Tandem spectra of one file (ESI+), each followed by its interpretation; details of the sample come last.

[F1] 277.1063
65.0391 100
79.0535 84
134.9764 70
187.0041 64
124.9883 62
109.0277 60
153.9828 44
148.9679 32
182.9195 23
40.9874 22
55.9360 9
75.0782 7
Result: Best ion formula, uncertain: C15H17O5+. This scan alone may not settle the call. Retention time: 183 s.

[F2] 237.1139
133.1007 100 C10H13+ loss of C3H4O4
145.1005 51 C11H13+ loss of C2H4O4
201.0900 33 C13H13O2+ loss of 2 H2O
131.0855 22 C10H11+ loss of C3H6O4
151.9208 20
121.1012 18 C9H13+ loss of C4H4O4
173.0947 16 C12H13O+ loss of CH2O2 + H2O
93.0691 15 C7H9+ loss of C6H8O4
91.0533 13 C7H7+ loss of C6H10O4
43.0168 12 C2H3O+ loss of C11H14O3
195.9138 12
127.0374 12
151.1106 11 C10H15O+ loss of C3H2O3
147.1169 11 C11H15+ loss of C2H2O4
Result: C13H17O4+; most likely C13H16O4 as [M+H]+. No structure assigned. Confidence 0.89. Retention time: 190 s.

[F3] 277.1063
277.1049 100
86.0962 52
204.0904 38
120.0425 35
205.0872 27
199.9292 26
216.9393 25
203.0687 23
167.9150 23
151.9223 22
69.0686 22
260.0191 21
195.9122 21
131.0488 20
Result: By mass alone: 86.0962 C5H12N+, 69.0686 C5H9+. No confident formula. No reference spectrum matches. Retention time: 197 s.

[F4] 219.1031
133.1005 100 C10H13+ loss of C3H2O3
201.0912 71 C13H13O2+ loss of H2O
219.1018 30 C13H15O3+ (precursor)
173.0620 20
159.0767 18
186.0652 17
177.0537 14 C10H9O3+ loss of C3H6
173.0986 14
190.9615 14
145.0657 13
43.0170 13 C2H3O+ loss of C11H12O2
84.9584 12
145.1017 11
91.0529 7 C7H7+ loss of C6H8O3
Result: Best ion formula, uncertain: C13H15O3+. This scan alone may not settle the call. Confidence 0.90. Retention time: 193 s.

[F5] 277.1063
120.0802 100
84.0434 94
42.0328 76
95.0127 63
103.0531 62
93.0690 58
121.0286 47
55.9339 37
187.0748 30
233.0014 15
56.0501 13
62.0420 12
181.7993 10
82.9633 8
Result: By mass alone: 120.0802 C8H10N+, 103.0531 C8H7+, 95.0127 C5H3O2+, 93.0690 C7H9+, 84.0434 C4H6NO+, 56.0501 C3H6N+, 42.0328 C2H4N+. No confident formula. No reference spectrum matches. Retention time: 181 s.

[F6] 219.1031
105.0694 100 C8H9+ loss of C5H6O3
133.1005 78 C10H13+ loss of C3H2O3
171.0812 44
145.1007 43 C11H13+ loss of C2H2O3
91.0535 42 C7H7+ loss of C6H8O3
200.9264 32
121.9894 27
173.0941 25
133.9091 24
117.0658 22
180.9193 18
135.0434 17 C8H7O2+ loss of C5H8O
113.9641 16
43.0166 15
Result: Best ion formula, uncertain: C13H15O3+. Confidence 0.85. Retention time: 193 s.

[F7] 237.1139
133.1003 100 C10H13+ loss of C3H4O4
105.0691 81 C8H9+ loss of C5H8O4
145.1011 53 C11H13+ loss of C2H4O4
121.1006 34 C9H13+ loss of C4H4O4
117.0695 32 C9H9+ loss of C4H8O4
43.0168 30 C2H3O+ loss of C11H14O3
91.0533 30 C7H7+ loss of C6H10O4
55.0533 28 C4H7+ loss of C9H10O4
131.0849 20 C10H11+ loss of C3H6O4
109.0271 20 C6H5O2+ loss of C7H12O2
130.0778 19 C10H10+•
93.0695 18 C7H9+ loss of C6H8O4
55.0174 15 C3H3O+ loss of C10H14O3
201.0920 14
Result: C13H17O4+; most likely C13H16O4 as [M+H]+. No structure assigned. Confidence 0.72. Retention time: 186 s.

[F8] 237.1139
91.0535 100 C7H7+ loss of C6H10O4
55.0175 45 C3H3O+ loss of C10H14O3
115.0548 41 C9H7+ loss of C4H10O4
116.0620 34 C9H8+•
43.0170 32 C2H3O+ loss of C11H14O3
117.0699 31 C9H9+ loss of C4H8O4
105.0690 28 C8H9+ loss of C5H8O4
79.0538 22 C6H7+ loss of C7H10O4
124.9920 20
72.9359 19
103.0544 19 C8H7+ loss of C5H10O4
41.0385 17 C3H5+ loss of C10H12O4
127.0532 17 C10H7+ loss of C3H10O4
65.0372 14
Result: C13H17O4+; most likely C13H16O4 as [M+H]+. No structure assigned. Confidence 0.85. Retention time: 190 s.

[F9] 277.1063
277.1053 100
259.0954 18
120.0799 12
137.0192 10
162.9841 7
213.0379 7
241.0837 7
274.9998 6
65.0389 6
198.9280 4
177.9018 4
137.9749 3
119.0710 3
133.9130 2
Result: Neutral losses: 2 H2O to 241.0837. By mass alone: 120.0799 C8H10N+, 65.0389 C5H5+. No confident formula. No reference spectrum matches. Retention time: 183 s.

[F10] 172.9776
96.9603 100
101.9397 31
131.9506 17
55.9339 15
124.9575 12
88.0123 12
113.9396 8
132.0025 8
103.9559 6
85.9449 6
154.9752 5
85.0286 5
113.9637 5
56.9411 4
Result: Likely inorganic or metal-containing ion. Confidence 0.80. Retention time: 195 s.

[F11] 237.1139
133.1006 100 C10H13+ loss of C3H4O4
43.0170 39 C2H3O+ loss of C11H14O3
145.1005 36 C11H13+ loss of C2H4O4
219.1002 36 C13H15O3+ loss of H2O
201.0924 32
192.0643 29
195.9123 27
147.0797 25 C10H11O+ loss of C3H6O3
237.1130 22 C13H17O4+ (precursor)
131.0846 18 C10H11+ loss of C3H6O4
164.9878 15
138.0316 15 C7H6O3+•
109.0243 14
121.1010 14 C9H13+ loss of C4H4O4
Result: Best ion formula, uncertain: C13H17O4+. Confidence 0.71. Retention time: 192 s.

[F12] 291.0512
229.0503 100
201.0542 91 C12H9O3+ loss of C2H2O4
137.0226 75 C7H5O3+ loss of C7H6O4
189.0184 58
187.0380 57 C11H7O3+ loss of C3H4O4
93.0327 49 C6H5O+ loss of C8H6O6
91.0169 48
131.0463 42
147.0444 37 C9H7O2+ loss of C5H4O5
202.0253 31 C11H6O4+•
79.0165 30
43.0170 30 C2H3O+
155.0480 28 C11H7O+ loss of C3H4O6
144.0566 27 C10H8O+•
Result: Best ion formula, uncertain: C14H11O7+. Confidence 0.88. Retention time: 196 s.

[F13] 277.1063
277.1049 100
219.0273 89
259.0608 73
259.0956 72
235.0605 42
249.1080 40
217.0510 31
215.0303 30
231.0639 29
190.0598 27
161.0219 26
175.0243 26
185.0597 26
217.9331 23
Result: Best ion formula, uncertain: C15H17O5+. This scan alone may not settle the call. Retention time: 193 s.

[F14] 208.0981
107.0483 100 C7H7O+ loss of C4H7NO2
60.0441 65 C2H6NO+ loss of C9H8O2
148.0758 37 C9H10NO+ loss of C2H4O2
166.9579 27
138.9628 12
190.0840 12
112.8999 10
208.0978 7 C11H14NO3+ (precursor)
105.0694 5 C8H9+ loss of C3H5NO3
183.0790 5
131.0490 5 C9H7O+ loss of C2H7NO2
125.9872 5
48.0449 4
Result: [M+H]+ of C11H13NO3; best candidate, uncertain: 3-acetamido-3-phenylpropanoic acid, CC(=O)NC(CC(=O)O)c1ccccc1. Confidence 0.57. Retention time: 181 s.
Possible structures for C11H13NO3 [M+H]+ (probability): 3-acetamido-3-phenylpropanoic acid, CC(=O)NC(CC(=O)O)c1ccccc1: 0.57 | something else: 0.43

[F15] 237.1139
105.0691 100 C8H9+ loss of C5H8O4
133.1012 78 C10H13+ loss of C3H4O4
145.1008 39 C11H13+ loss of C2H4O4
55.9338 36
91.0537 32 C7H7+ loss of C6H10O4
117.0697 30 C9H9+ loss of C4H8O4
93.0690 23 C7H9+ loss of C6H8O4
121.1007 17 C9H13+ loss of C4H4O4
55.0173 16 C3H3O+ loss of C10H14O3
145.0632 15
79.0538 14 C6H7+ loss of C7H10O4
131.0849 13 C10H11+ loss of C3H6O4
81.0697 13 C6H9+ loss of C7H8O4
43.0169 12 C2H3O+ loss of C11H14O3
Result: C13H17O4+; most likely C13H16O4 as [M+H]+. No structure assigned. Confidence 0.71. Retention time: 182 s.

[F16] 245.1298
70.0644 100 C4H8N+ loss of C10H9NO2
56.0370 18
103.0527 11
154.0738 10 C7H10N2O2+•
69.0337 10 C4H5O+ loss of C10H12N2O
126.0440 10
125.0701 10 C6H9N2O+ loss of C8H8O
120.9528 10
97.0385 9 C4H5N2O+ loss of C10H12O
153.0645 8 C7H9N2O2+ loss of C7H8
116.0081 6
67.0530 5 C5H7+ loss of C9H10N2O2
160.0758 4 C10H10NO+ loss of C4H7NO
168.0792 4 C12H10N+ loss of C2H7NO2
Result: Likely cyclo(L-Phe-D-Pro), O=C1NC(Cc2ccccc2)C(=O)N2CCCC12 or a close isomer (C14H16N2O2, [M+H]+). Likely class: Carboxylic acids and derivatives. Confidence 0.89. Retention time: 195 s.
Possible structures for C14H16N2O2 [M+H]+ (probability): cyclo(L-Phe-D-Pro), O=C1NC(Cc2ccccc2)C(=O)N2CCCC12: 0.89 | something else: 0.11

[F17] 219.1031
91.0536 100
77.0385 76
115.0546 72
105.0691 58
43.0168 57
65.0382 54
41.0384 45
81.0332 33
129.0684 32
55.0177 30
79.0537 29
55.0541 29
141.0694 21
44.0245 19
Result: By mass alone: 141.0694 C11H9+, 115.0546 C9H7+, 77.0385 C6H5+, 65.0382 C5H5+, 55.0541 C4H7+, 55.0177 C3H3O+, 43.0168 C2H3O+, 41.0384 C3H5+. No confident formula. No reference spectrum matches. Retention time: 191 s.

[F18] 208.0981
107.0484 100 C7H7O+ loss of C4H7NO2
131.0493 41 C9H7O+ loss of C2H7NO2
138.9632 36
79.0538 34 C6H7+ (*c1ccccc1)
106.0652 29 C7H8N+ loss of C4H6O3
60.0441 13 C2H6NO+ loss of C9H8O2
103.0525 9
193.0737 8
122.9681 7
132.0781 7
105.8741 6
77.0390 5 C6H5+ phenyl
43.0166 3
Result: [M+H]+ of C11H13NO3, probably 3-acetamido-3-phenylpropanoic acid, CC(=O)NC(CC(=O)O)c1ccccc1. Confidence 0.74. Retention time: 181 s.
Possible structures for C11H13NO3 [M+H]+ (probability): 3-acetamido-3-phenylpropanoic acid, CC(=O)NC(CC(=O)O)c1ccccc1: 0.74 | something else: 0.26

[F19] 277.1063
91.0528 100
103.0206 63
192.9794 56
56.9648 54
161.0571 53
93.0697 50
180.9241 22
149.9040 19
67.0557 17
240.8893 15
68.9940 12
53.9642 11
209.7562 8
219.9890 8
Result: Best ion formula, uncertain: C15H17O5+. This scan alone may not settle the call. Much of the strong signal is not assigned to this ion. Retention time: 195 s.

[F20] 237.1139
41.0382 100 C3H5+ loss of C10H12O4
91.0537 94 C7H7+ loss of C6H10O4
133.1013 76 C10H13+ loss of C3H4O4
133.9131 75
117.0705 65 C9H9+ loss of C4H8O4
119.0858 49 C9H11+ loss of C4H6O4
57.0332 44 C3H5O+ loss of C10H12O3
96.0803 40
107.0834 38
43.0170 35 C2H3O+ loss of C11H14O3
222.0814 32
149.0602 29 C9H9O2+ loss of C4H8O2
201.0934 29
81.0325 26 C5H5O+ loss of C8H12O3
Result: Best ion formula, uncertain: C13H17O4+. Confidence 0.79. Retention time: 192 s.

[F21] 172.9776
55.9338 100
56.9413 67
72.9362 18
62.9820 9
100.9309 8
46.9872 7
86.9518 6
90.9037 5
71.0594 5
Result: Likely inorganic or metal-containing ion. Confidence 0.80. Retention time: 195 s.

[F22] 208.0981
79.0538 100 C6H7+ loss of C5H7NO3
60.0440 28 C2H6NO+ loss of C9H8O2
106.0655 20 C7H8N+ loss of C4H6O3
43.0168 18 C2H3O+ loss of C9H11NO2
77.0387 16 C6H5+ loss of C5H9NO3
120.9533 13
84.9592 10
103.0525 6
107.0476 4
60.9871 4
Result: [M+H]+ of C11H13NO3; best candidate, uncertain: 3-acetamido-3-phenylpropanoic acid, CC(=O)NC(CC(=O)O)c1ccccc1. Likely class: Phenylpropanoic acids. Confidence 0.61. Retention time: 181 s.
Possible structures for C11H13NO3 [M+H]+ (probability): 3-acetamido-3-phenylpropanoic acid, CC(=O)NC(CC(=O)O)c1ccccc1: 0.61 | something else: 0.39

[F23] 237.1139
133.1016 100 C10H13+ loss of C3H4O4
201.0904 72 C13H13O2+ loss of 2 H2O
145.1005 36 C11H13+ loss of C2H4O4
173.0963 23 C12H13O+ loss of CH2O2 + H2O
219.1017 23 C13H15O3+ loss of H2O
167.0711 20
121.1010 15 C9H13+ loss of C4H4O4
105.0694 14 C8H9+ loss of C5H8O4
237.1138 12 C13H17O4+ (precursor)
195.9126 12
107.0836 11
142.0772 10 C11H10+•
109.1002 10 C8H13+ loss of C5H4O4
181.0870 8
Result: C13H17O4+; most likely C13H16O4 as [M+H]+. No structure assigned. Confidence 0.88. Retention time: 182 s.

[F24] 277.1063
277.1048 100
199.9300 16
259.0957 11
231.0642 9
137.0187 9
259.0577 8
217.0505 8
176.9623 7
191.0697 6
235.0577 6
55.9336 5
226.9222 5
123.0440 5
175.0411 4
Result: Composition C15H17O5+; not identified further. This scan alone may not settle the call. Retention time: 191 s.

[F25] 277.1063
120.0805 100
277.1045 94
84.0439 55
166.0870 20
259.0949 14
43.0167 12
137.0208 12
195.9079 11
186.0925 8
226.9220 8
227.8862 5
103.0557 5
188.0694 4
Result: Neutral losses: H2O to 259.0949. By mass alone: 120.0805 C8H10N+, 84.0439 C4H6NO+, 43.0167 C2H3O+. No confident formula. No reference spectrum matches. Retention time: 181 s.

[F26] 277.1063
147.0437 100 C9H7O2+ loss of C6H10O3
79.0534 92 C6H7+ loss of C9H10O5
123.0439 89 C7H7O2+ loss of C8H10O3
199.9285 71
190.0600 69
195.0425 67 C13H7O2+ loss of C2H10O3
151.8773 58
68.9961 45 C3HO2+
117.0685 43 C9H9+ loss of C6H8O5
182.9336 42
198.9280 39
181.9181 39
149.0246 30
161.0568 26
Result: Best ion formula, uncertain: C15H17O5+. This scan alone may not settle the call. Confidence 0.84. Retention time: 191 s.

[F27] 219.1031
115.0521 100
105.0691 77 C8H9+ loss of C5H6O3
55.0541 63 C4H7+ loss of C9H8O3
91.0524 49
130.0767 45 C10H10+•
77.0384 44 C6H5+ loss of C7H10O3
66.0463 34
79.0541 33 C6H7+ loss of C7H8O3
78.0458 27 C6H6+•
105.9954 23
131.0134 23
131.0297 8
115.1082 4
Result: Best ion formula, uncertain: C13H15O3+. Confidence 0.80. Retention time: 193 s.

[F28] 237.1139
105.0692 100 C8H9+ loss of C5H8O4
133.1014 95 C10H13+ loss of C3H4O4
145.1010 62 C11H13+ loss of C2H4O4
121.1012 44 C9H13+ loss of C4H4O4
55.0176 30 C3H3O+ loss of C10H14O3
125.0581 28
81.0699 26 C6H9+ loss of C7H8O4
117.0691 25 C9H9+ loss of C4H8O4
129.0694 25 C10H9+ loss of C3H8O4
43.0168 23 C2H3O+ loss of C11H14O3
91.0533 21 C7H7+ loss of C6H10O4
151.9226 19
119.0862 18
121.0634 18 C8H9O+ loss of C5H8O3
Result: C13H17O4+; most likely C13H16O4 as [M+H]+. No structure assigned. Confidence 0.70. Retention time: 190 s.

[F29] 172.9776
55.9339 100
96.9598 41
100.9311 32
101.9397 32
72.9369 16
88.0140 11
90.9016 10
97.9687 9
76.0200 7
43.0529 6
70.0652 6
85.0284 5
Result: Likely inorganic or metal-containing ion. Confidence 0.80. Retention time: 195 s.

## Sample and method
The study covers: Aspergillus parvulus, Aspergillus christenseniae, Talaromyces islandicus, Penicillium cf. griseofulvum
Acquired on: 6545 Q-TOF LC/MS
Study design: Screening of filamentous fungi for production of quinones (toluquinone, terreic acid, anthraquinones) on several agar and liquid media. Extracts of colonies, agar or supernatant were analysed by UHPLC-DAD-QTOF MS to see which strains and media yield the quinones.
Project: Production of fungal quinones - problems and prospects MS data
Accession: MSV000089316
